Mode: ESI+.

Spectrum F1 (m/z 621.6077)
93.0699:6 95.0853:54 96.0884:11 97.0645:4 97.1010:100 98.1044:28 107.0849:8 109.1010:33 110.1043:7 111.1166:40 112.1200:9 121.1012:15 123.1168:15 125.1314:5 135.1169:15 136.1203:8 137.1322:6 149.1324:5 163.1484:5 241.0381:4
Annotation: Low-mass fragments fit 137.1322 C10H17+, 135.1169 C10H15+, 123.1168 C9H15+, 121.1012 C9H13+, 111.1166 C8H15+, 109.1010 C8H13+, 107.0849 C8H11+, 97.1010 C7H13+, 95.0853 C7H11+, 93.0699 C7H9+. Candidate ion formulas, none certain: C43H77N2+ (70% of fragment height). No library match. Retention 73.6 min.

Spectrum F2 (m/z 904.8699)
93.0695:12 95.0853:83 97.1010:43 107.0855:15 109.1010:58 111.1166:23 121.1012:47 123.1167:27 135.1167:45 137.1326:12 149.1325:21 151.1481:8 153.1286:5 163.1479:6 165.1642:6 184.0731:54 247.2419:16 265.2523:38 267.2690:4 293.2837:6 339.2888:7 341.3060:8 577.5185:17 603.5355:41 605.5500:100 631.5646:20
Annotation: Low-mass fragments fit 165.1642 C12H21+, 163.1479 C12H19+, 151.1481 C11H19+, 149.1325 C11H17+, 137.1326 C10H17+, 135.1167 C10H15+, 123.1167 C9H15+, 121.1012 C9H13+, 111.1166 C8H15+, 109.1010 C8H13+, 107.0855 C8H11+, 97.1010 C7H13+, 95.0853 C7H11+, 93.0695 C7H9+. Formula: undetermined. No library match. Retention 73.5 min.

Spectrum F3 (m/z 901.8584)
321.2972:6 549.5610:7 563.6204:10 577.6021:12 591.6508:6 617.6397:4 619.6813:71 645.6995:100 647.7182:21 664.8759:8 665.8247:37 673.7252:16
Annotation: The ion is C59H113O5+. A better scan would help confirm this. Much of the strong signal is not assigned to this ion. Retention 73.6 min.

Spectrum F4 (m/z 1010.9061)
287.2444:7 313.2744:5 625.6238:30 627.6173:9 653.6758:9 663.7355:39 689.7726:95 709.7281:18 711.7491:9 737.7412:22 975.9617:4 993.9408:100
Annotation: Ion formula probably C65H120NO6+. Retention 73.2 min.

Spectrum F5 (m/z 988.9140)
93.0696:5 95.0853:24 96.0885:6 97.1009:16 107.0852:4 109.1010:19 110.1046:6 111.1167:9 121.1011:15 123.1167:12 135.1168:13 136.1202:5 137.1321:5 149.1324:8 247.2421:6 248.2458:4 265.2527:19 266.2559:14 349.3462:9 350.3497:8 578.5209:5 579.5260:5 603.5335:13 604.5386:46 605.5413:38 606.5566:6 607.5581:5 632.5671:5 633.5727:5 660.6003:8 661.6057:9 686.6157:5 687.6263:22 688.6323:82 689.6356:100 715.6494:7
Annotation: Ion formula probably C63H120NO6+. What was isolated is the M+2 isotope of that ion. Retention 73.1 min.

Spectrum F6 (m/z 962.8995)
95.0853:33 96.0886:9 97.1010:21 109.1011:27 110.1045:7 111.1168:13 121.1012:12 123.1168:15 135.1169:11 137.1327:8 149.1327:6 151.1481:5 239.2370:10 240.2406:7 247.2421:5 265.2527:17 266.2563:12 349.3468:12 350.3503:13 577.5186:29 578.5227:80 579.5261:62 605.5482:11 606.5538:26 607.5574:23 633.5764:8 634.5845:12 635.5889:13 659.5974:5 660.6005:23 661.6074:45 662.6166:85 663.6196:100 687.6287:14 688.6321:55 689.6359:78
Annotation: Ion formula probably C61H118NO6+. What was isolated is the M+2 isotope of that ion. Retention 73.1 min.

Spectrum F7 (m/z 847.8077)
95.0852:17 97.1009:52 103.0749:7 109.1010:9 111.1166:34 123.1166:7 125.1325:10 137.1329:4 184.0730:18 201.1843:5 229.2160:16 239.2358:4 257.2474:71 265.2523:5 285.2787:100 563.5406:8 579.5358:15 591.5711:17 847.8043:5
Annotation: Ion formula probably C55H107O5+. Retention 73.0 min.
Peaks:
- 95.0852 C7H11+
- 97.1009 C7H13+
- 103.0749 C5H11O2+
- 109.1010 C8H13+
- 111.1166 C8H15+
- 123.1166 C9H15+
- 125.1325 C9H17+
- 137.1329 C10H17+
- 184.0730 C9H12O4+•
- 201.1843 C12H25O2+
- 229.2160 C14H29O2+
- 257.2474 C16H33O2+
- 265.2523 C18H33O+
- 285.2787 C18H37O2+
- 563.5406 C37H71O3+
- 579.5358 C37H71O4+
- 591.5711 C39H75O3+
- 847.8043 precursor

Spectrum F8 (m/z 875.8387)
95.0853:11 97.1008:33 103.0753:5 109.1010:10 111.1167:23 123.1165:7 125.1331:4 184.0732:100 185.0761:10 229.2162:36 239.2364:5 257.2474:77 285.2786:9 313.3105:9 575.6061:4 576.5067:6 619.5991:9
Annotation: Low-mass fragments fit 123.1165 C9H15+, 111.1167 C8H15+, 109.1010 C8H13+, 97.1008 C7H13+, 95.0853 C7H11+. Formula: undetermined. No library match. Retention 73.7 min.

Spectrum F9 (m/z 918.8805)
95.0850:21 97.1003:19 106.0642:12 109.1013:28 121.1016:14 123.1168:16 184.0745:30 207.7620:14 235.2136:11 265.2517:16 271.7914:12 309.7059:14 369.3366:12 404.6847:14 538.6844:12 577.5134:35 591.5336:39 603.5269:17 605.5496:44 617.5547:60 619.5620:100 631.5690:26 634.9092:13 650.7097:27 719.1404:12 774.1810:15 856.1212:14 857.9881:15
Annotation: Ion formula probably C59H116NO5+. Retention 73.5 min.

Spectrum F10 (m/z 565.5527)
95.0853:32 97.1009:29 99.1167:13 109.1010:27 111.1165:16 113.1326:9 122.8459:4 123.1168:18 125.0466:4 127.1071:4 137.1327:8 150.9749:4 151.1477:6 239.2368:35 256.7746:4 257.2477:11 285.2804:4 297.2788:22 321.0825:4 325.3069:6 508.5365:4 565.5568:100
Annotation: Candidate ion formulas, none certain: C37H73O3+ (75% of fragment height). The first would be C37H72O3 as [M+H]+. Assuming C37H73O3+: fragments: 297.2788 C19H37O2+, 257.2477 C16H33O2+, 239.2368 C16H31O+, 151.1477 C11H19+, 137.1327 C10H17+, 123.1168 C9H15+, 113.1326 C8H17+, 111.1165 C8H15+, 109.1010 C8H13+, 99.1167 C7H15+, 97.1009 C7H13+, 95.0853 C7H11+. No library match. Retention 73.1 min.

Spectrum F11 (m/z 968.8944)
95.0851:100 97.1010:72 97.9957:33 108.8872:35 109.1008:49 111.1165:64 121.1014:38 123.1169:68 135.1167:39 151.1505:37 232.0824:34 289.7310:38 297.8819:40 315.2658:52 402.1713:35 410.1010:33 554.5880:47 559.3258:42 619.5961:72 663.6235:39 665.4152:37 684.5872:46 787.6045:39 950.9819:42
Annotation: Ion formula probably C63H118NO5+. A better scan would help confirm this. Retention 73.4 min.

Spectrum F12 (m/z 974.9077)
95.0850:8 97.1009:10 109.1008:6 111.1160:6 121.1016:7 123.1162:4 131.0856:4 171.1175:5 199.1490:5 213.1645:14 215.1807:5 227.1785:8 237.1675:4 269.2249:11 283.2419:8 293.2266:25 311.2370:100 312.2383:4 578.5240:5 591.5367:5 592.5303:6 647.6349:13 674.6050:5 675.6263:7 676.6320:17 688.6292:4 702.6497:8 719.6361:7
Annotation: Ion formula probably C62H120NO6+. (p = 0.51). Retention 73.4 min.
Peaks:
- 95.0850 C7H11+
- 97.1009 C7H13+
- 109.1008 C8H13+
- 111.1160 C8H15+
- 121.1016 C9H13+
- 123.1162 C9H15+
- 131.0856 C10H11+
- 171.1175 C13H15+
- 199.1490 C15H19+
- 213.1645 C16H21+
- 227.1785 C17H23+
- 283.2419 C21H31+
- 293.2266 C22H29+
- 311.2370 C22H31O+
- 591.5367 C38H71O4+
- 592.5303 C37H70NO4+
- 647.6349 C43H83O3+
- 675.6263 C44H83O4+

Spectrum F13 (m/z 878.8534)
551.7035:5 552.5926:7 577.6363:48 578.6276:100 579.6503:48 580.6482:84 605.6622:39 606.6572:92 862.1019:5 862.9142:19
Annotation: Ion formula probably C56H112NO5+. A better scan would help confirm this. Retention 73.3 min.

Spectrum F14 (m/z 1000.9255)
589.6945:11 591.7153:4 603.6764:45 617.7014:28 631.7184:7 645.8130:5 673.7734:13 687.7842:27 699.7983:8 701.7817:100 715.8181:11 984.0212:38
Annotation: The ion is C64H122NO6+. A better scan would help confirm this. Retention 73.4 min.

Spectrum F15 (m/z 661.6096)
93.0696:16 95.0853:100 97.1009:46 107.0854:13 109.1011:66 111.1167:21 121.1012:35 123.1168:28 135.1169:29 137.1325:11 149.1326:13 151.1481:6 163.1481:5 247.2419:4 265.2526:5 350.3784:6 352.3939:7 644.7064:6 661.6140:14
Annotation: Ion formula probably C43H81O4+. (p = 0.56). Retention 73.2 min.
Peaks:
- 93.0696 C7H9+
- 95.0853 C7H11+
- 97.1009 C7H13+
- 107.0854 C8H11+
- 109.1011 C8H13+
- 111.1167 C8H15+
- 121.1012 C9H13+
- 123.1168 C9H15+
- 135.1169 C10H15+
- 137.1325 C10H17+
- 149.1326 C11H17+
- 151.1481 C11H19+
- 163.1481 C12H19+
- 247.2419 C18H31+
- 265.2526 C18H33O+
- 661.6140 precursor

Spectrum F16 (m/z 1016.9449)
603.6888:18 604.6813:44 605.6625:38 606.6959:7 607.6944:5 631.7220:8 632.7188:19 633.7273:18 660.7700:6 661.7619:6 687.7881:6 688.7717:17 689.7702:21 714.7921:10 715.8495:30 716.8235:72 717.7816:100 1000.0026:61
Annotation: Ion formula probably C65H124NO6+. What was isolated is the M+2 isotope of that ion. Retention 73.7 min.

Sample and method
Organism: Homo sapiens
MS platform: LTQ Orbitrap Velos
Study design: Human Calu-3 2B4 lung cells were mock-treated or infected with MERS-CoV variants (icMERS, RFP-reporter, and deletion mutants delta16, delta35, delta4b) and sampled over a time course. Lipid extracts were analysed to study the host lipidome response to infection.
Time: 0 hours
Treatment: icMERS-CoV infection
Material: Calu-3 2B4 cells
Method: lipidomics, positive mode
Dataset: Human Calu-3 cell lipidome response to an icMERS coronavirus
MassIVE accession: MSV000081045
